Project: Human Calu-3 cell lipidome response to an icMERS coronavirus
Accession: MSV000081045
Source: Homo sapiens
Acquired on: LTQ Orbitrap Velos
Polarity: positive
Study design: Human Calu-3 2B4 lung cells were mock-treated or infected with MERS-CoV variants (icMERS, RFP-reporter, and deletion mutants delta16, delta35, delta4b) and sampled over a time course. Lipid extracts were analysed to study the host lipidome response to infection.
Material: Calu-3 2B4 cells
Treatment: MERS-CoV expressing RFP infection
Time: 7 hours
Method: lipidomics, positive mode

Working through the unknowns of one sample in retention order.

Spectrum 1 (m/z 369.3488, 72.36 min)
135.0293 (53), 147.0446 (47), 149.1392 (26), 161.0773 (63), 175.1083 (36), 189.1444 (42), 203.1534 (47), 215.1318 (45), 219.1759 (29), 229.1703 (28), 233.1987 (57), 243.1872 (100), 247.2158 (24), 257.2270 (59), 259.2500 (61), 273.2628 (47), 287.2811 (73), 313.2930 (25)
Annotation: Ion formula C27H45+; adduct and structure open. A better scan would help confirm this. Much of the strong signal is not assigned to this ion.

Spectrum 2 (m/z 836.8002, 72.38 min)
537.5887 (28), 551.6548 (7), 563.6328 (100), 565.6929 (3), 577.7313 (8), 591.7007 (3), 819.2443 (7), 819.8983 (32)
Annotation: Tentative composition C53H106NO5+. Estimated probability 0.72.

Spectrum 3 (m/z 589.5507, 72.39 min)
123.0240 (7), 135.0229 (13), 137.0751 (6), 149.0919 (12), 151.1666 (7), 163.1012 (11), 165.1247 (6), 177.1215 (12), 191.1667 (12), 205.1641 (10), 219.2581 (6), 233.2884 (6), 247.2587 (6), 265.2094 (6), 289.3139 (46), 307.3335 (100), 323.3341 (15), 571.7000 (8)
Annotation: Tentative composition C39H73O3+.

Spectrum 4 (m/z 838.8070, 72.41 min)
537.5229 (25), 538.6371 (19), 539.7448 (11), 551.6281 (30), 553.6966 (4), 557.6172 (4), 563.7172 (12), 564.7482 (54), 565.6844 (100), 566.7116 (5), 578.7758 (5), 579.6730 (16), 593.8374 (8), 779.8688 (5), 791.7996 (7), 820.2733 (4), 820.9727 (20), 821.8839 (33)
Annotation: Tentative composition C53H106NO5+. What was isolated is the M+2 isotope of that ion.

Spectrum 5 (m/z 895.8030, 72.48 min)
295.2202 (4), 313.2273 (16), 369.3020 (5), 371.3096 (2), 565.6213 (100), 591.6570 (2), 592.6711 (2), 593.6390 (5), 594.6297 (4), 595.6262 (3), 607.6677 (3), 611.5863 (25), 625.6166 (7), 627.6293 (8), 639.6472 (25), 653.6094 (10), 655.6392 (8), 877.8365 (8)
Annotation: Ion formula C59H107O5+; adduct and structure open. A better scan would help confirm this. Much of the strong signal is not assigned to this ion.

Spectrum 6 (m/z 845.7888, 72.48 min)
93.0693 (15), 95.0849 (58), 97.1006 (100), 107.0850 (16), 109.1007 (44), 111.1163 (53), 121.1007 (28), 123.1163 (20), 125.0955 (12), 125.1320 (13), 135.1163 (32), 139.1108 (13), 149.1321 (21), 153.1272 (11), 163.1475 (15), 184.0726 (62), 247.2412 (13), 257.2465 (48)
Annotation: Fragments with one fitting formula: 163.1475 C12H19+, 153.1272 C10H17O+, 149.1321 C11H17+, 135.1163 C10H15+, 125.1320 C9H17+, 125.0955 C8H13O+, 123.1163 C9H15+, 121.1007 C9H13+, 111.1163 C8H15+, 109.1007 C8H13+, 107.0850 C8H11+, 97.1006 C7H13+, 95.0849 C7H11+, 93.0693 C7H9+. Formula: undetermined. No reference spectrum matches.

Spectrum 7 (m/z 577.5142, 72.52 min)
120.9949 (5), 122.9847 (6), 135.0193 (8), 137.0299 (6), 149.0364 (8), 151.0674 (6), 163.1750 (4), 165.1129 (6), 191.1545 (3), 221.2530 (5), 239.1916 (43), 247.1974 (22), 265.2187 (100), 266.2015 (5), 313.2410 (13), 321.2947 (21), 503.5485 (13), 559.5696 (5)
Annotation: Tentative composition C37H69O4+. A better scan would help confirm this.

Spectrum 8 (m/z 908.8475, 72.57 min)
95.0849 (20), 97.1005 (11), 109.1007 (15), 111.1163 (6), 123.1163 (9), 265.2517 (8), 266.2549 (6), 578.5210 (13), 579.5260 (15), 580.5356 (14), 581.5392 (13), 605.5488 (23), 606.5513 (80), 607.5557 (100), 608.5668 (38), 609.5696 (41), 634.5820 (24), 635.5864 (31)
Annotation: Ion formula C57H112NO6+; adduct and structure open. What was isolated is the M+2 isotope of that ion.

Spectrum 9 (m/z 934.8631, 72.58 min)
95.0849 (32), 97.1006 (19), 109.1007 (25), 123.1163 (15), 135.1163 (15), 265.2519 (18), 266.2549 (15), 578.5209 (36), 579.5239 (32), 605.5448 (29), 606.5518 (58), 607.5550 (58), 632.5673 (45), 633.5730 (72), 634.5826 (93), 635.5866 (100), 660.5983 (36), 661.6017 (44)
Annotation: Ion formula C59H114NO6+; adduct and structure open. What was isolated is the M+2 isotope of that ion.

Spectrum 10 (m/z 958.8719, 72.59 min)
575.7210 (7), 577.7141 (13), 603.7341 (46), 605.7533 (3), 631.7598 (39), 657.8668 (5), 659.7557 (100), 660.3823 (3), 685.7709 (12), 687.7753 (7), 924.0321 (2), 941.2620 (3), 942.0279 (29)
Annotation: Tentative composition C61H116NO6+. A better scan would help confirm this.

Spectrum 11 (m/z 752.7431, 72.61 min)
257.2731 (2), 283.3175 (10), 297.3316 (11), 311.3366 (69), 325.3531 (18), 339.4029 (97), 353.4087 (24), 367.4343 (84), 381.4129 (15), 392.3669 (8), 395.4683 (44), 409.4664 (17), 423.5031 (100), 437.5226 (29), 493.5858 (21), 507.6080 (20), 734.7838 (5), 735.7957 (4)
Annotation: Tentative composition C48H98NO4+. A better scan would help confirm this. Much of the strong signal is not assigned to this ion.

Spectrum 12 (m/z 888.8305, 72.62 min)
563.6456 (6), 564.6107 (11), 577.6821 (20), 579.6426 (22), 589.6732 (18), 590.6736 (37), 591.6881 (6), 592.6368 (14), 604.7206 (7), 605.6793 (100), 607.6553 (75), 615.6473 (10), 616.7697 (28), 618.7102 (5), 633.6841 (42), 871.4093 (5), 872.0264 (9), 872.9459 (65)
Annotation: Tentative composition C57H110NO5+.

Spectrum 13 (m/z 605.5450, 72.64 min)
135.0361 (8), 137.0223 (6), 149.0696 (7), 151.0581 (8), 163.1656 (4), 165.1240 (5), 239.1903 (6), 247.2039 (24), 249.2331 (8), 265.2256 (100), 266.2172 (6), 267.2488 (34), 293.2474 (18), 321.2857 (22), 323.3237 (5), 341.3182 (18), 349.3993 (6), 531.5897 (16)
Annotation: Ion formula C39H73O4+; adduct and structure open. A better scan would help confirm this.

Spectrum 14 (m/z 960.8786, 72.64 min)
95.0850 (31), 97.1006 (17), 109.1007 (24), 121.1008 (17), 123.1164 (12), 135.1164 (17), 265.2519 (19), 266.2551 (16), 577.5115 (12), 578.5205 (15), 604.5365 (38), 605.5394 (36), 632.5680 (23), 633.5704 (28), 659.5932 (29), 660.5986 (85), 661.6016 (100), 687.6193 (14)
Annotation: Ion formula C61H116NO6+; adduct and structure open. What was isolated is the M+2 isotope of that ion.

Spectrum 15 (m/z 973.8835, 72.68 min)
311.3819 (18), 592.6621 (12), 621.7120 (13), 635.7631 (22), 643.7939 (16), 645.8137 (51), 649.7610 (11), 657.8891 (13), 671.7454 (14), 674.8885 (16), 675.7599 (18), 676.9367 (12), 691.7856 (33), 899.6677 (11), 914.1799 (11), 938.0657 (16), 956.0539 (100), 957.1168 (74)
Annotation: Tentative composition C61H117N2O6+. This ion alone may not settle the call.

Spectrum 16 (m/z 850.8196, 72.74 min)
549.5430 (11), 550.7139 (2), 551.5751 (58, C37H75O2+), 577.5756 (100), 579.5865 (7), 605.6114 (7), 833.8398 (9)
Annotation: Tentative composition C54H108NO5+. A better scan would help confirm this. Estimated probability 0.77.

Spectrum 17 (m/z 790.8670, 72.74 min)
506.5640 (1, C35H72N+), 520.5793 (1, C36H74N+), 534.5951 (10, C37H76N+), 535.5989 (4), 538.5901 (1, C36H76NO+), 562.6268 (1, C39H80N+), 772.8612 (3, C54H110N+), 773.8659 (2), 790.8704 (100, C54H112NO+ precursor)
Annotation: Tentatively N,N-dioctadecyloctadecan-1-amine oxide, CCCCCCCCCCCCCCCCCC[N+]([O-])(CCCCCCCCCCCCCCCCCC)CCCCCCCCCCCCCCCCCC or a related isomer (C54H111NO, [M+H]+). Estimated probability 0.60.
Structure candidates for C54H111NO [M+H]+, most likely first: N,N-dioctadecyloctadecan-1-amine oxide, CCCCCCCCCCCCCCCCCC[N+]([O-])(CCCCCCCCCCCCCCCCCC)CCCCCCCCCCCCCCCCCC (0.60); not listed (0.40)

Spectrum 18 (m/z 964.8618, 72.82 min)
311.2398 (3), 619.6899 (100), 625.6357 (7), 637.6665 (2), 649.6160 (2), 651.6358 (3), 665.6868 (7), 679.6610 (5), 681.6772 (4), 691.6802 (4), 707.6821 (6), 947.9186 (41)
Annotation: Tentative composition C63H114NO5+. A better scan would help confirm this.

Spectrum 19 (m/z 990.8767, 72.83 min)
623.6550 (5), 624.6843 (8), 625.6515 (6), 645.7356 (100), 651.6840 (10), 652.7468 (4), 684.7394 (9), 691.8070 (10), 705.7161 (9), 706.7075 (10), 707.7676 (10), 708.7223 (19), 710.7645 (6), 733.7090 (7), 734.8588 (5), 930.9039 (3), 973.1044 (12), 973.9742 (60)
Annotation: Tentative composition C65H116NO5+. A better scan would help confirm this.

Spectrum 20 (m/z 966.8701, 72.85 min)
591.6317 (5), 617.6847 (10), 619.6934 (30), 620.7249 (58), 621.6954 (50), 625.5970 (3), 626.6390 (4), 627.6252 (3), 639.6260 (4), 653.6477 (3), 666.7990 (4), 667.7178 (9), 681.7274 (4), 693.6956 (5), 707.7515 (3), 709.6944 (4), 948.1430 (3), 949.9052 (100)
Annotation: Tentative composition C63H114NO5+. What was isolated is the M+2 isotope of that ion.

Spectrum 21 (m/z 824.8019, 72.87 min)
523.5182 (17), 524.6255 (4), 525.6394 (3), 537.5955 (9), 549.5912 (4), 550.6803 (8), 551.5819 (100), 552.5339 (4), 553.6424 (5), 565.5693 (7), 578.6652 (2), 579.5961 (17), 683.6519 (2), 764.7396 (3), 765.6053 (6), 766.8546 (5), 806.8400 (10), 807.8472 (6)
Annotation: Tentative composition C52H106NO5+. A better scan would help confirm this.

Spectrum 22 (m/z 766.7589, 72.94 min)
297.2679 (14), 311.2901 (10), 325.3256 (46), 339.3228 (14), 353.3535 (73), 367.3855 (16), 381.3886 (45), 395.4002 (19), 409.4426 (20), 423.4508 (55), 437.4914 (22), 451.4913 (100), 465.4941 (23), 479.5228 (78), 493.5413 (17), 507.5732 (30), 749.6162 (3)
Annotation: Tentative composition C49H100NO4+.

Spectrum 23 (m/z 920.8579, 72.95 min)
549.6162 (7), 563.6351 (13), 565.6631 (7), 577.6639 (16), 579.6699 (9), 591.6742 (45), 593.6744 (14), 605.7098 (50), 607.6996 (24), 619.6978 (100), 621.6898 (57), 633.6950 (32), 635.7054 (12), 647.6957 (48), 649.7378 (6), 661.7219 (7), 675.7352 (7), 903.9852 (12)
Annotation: Tentative composition C58H114NO6+.

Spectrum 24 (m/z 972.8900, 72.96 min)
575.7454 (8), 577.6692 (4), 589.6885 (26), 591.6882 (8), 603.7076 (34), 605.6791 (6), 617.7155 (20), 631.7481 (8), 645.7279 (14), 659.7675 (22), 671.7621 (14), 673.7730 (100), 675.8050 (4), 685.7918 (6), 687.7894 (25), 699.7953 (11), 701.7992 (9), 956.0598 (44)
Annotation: Tentative composition C62H118NO6+.

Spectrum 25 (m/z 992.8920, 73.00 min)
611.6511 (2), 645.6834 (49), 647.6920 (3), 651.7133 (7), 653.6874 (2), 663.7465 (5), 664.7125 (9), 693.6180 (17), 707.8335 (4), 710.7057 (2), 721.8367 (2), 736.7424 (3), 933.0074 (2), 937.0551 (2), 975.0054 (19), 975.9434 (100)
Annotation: Tentative composition C65H118NO5+. A better scan would help confirm this.
